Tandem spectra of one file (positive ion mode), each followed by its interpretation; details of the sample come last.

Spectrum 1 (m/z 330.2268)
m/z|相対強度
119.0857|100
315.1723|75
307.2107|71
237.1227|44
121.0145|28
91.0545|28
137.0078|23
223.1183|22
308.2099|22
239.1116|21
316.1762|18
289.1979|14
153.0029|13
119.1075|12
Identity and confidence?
Best ion formula, uncertain: C17H32NO5+. Some main peaks are unassigned, so the spectrum may be mixed. RT = 6.8 min

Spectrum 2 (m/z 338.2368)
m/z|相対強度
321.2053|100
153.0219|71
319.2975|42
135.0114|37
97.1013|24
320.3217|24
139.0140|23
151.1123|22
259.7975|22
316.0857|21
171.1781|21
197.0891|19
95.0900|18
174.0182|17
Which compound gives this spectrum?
Best ion formula, uncertain: C16H36NO4S+. This scan alone may not settle the call. RT = 6.8 min

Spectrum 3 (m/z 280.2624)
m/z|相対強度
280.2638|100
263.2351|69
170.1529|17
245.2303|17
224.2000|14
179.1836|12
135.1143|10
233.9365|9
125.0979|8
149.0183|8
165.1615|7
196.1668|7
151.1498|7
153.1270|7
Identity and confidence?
Best ion formula, uncertain: C18H34NO+. (p = 0.66). RT = 6.7 min.
Assigned peaks: 153.1270: C10H17O+; 170.1529: C10H20NO+; 224.2000: C14H26NO+; 263.2351: C18H31O+; 280.2638: precursor

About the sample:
Organism: Homo sapiens
Instrument: maXis
Preparation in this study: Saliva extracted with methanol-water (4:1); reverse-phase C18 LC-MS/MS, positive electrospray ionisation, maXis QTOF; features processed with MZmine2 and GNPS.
Method: C18 reverse phase, ESI positive, maXis
Dentition stage: Mixed
Clinical group: severe dental caries
Material: saliva
Extract: methanol-water (4:1)
Project: Children Saliva
